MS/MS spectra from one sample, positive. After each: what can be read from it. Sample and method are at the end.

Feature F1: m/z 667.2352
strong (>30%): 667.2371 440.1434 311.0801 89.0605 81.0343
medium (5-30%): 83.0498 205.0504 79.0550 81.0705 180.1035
Fragments with one fitting formula: 89.0605 C4H9O2+, 83.0498 C5H7O+, 81.0705 C6H9+, 81.0343 C5H5O+, 79.0550 C6H7+. Possible markers: 89.0605 (polyethylene glycol unit). No formula scored well. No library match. Eluted at 3.4 min.

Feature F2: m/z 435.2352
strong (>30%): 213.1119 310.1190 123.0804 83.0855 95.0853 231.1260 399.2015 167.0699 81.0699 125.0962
Fragments with one fitting formula: 95.0853 C7H11+, 83.0855 C6H11+, 81.0699 C6H9+. No formula scored well. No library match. Eluted at 3.4 min.

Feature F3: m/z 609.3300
strong (>30%): 180.1018 [C10H14NO2+] 303.1689 [C17H23N2O3+] 301.1533 [C17H21N2O3+] 609.3250 [precursor] 317.1470 318.1517 [C12H22N4O6+•]
medium (5-30%): 302.1570 287.1393 [C16H19N2O3+] 123.0451 [C7H7O2+] 484.2536 [C27H36N2O6+•]
Likely formula C33H44N4O7 ([M+H]+, ion C33H45N4O7+). A better scan would help confirm this. Eluted at 3.4 min.
Ranked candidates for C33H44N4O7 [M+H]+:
  CCC1=C(C)C(Cc2[nH]c(Cc3[nH]c(CC4NC(=O)C(C)=C4CCO)c(C)c3CCC(=O)O)c(CCC(=O)O)c2C)NC1=O, p=0.19
  CC=C1C(=O)NC(Cc2[nH]c(Cc3[nH]c(=CC4NC(=O)C(C)C4CC)c(=CO)c3CCC(=O)O)c(CCC(=O)O)c2C)C1C, p=0.03
  CCC1C(=O)NC(Cc2[nH]c(Cc3[nH]c(C=C4NC(=O)C(C)C4CC)c(C)c3CCC(=O)O)c(CCC(=O)O)c2C)C1=CO, p=0.03
  other, p=0.75

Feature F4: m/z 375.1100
strong (>30%): 375.1067 [precursor]
medium (5-30%): 345.0600 [C17H13O8+ (loss of C2H6)] 360.0826 [C18H16O8+•] 153.0909 [C9H13O2+] 359.0755 [C18H15O8+ (loss of CH4)] 95.0490 [C6H7O+] 125.0960 99.0439 [C5H7O2+] 342.0725 [C18H14O7+•] 107.0855 [C8H11+]
Ion formula probably C19H19O8+. Eluted at 3.3 min.

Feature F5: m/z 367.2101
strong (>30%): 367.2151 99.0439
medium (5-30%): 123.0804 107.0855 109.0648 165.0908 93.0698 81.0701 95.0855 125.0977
Fragments with one fitting formula: 107.0855 C8H11+, 95.0855 C7H11+, 93.0698 C7H9+, 81.0701 C6H9+. No formula scored well. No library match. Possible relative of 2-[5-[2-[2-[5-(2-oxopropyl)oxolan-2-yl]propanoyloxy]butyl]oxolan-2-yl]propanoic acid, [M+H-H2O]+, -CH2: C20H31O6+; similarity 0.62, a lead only. Eluted at 3.4 min.

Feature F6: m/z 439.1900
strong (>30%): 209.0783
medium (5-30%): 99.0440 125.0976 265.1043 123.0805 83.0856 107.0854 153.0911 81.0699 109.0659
Fragments with one fitting formula: 109.0659 C7H9O+, 107.0854 C8H11+, 83.0856 C6H11+, 81.0699 C6H9+. No formula scored well. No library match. Eluted at 3.4 min.

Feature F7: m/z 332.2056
strong (>30%): 297.1683 [C16H25O5+ (loss of H2O + NH3)] 137.0598 [C8H9O2+] 151.0389 [C8H7O3+] 93.0697 [C7H9+] 123.0801 81.0698 [C6H9+] 109.0648 [C7H9O+] 167.0703 [C9H11O3+]
medium (5-30%): 181.0497 [C9H9O4+] 107.0854 [C8H11+]
Ion formula probably C16H30NO6+. A better scan would help confirm this. Eluted at 3.3 min.

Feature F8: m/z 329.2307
strong (>30%): 136.0394 209.1170 133.0648 [C9H9O+] 295.1889 [C17H27O4+ (loss of CH6O)] 127.1132 123.0803 154.0497 155.1065 [C9H15O2+]
medium (5-30%): 189.1272 285.1840
Likely formula C18H32O5 ([M+H]+, ion C18H33O5+). A better scan would help confirm this. Eluted at 3.3 min.

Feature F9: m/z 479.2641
strong (>30%): 99.0439 [C5H7O2+] 247.1685 [C16H23O2+] 425.2316 [C26H33O5+ (loss of 3 H2O)] 407.2212 [C26H31O4+ (loss of H8O4)]
medium (5-30%): 71.0493 [C4H7O+] 461.2529 [C26H37O7+ (loss of H2O)] 479.2652 [precursor] 205.1222 [C13H17O2+] 229.1582 [C16H21O+] 248.1725
Likely formula C26H38O8 ([M+H]+, ion C26H39O8+). Eluted at 3.3 min.

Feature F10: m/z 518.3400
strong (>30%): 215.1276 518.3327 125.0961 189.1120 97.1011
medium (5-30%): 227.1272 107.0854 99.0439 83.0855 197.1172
Fragments with one fitting formula: 107.0854 C8H11+, 97.1011 C7H13+, 83.0855 C6H11+. No formula scored well. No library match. Eluted at 3.3 min.

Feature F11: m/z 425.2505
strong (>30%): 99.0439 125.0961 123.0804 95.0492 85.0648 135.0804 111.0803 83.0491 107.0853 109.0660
Fragments with one fitting formula: 107.0853 C8H11+. No formula scored well. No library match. Eluted at 3.3 min.

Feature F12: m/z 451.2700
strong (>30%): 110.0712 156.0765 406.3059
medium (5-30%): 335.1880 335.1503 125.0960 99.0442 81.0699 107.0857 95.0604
Fragments with one fitting formula: 107.0857 C8H11+, 95.0604 C5H7N2+, 81.0699 C6H9+. No formula scored well. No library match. Eluted at 3.3 min.

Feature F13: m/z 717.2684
strong (>30%): 181.0494 [C9H9O4+] 81.0335 [C5H5O+] 137.0598 [C8H9O2+]
medium (5-30%): 717.2703 [precursor] 79.0543 [C6H7+] 83.0490 [C5H7O+] 81.0707 [C6H9+] 93.0706 [C7H9+] 227.1306 95.0499 [C6H7O+]
Ion formula probably C34H46NaO15+. Another ion of the same compound would help confirm this. Eluted at 3.3 min.

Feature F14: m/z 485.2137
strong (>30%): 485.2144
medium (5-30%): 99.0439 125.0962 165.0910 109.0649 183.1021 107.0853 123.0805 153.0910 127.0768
Fragments with one fitting formula: 107.0853 C8H11+. No formula scored well. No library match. Eluted at 3.3 min.

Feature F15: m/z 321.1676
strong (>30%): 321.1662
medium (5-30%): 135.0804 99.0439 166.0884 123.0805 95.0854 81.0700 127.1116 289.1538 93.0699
Ion formula probably C16H26NaO5+. A better scan would help confirm this. Eluted at 3.4 min.

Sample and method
Sample origin: Homo sapiens
Instrument: Q Exactive
Preparation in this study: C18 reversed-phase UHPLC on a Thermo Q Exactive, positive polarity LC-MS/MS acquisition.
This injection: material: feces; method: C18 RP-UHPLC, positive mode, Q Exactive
Dataset: ONR HumanStudy
Repository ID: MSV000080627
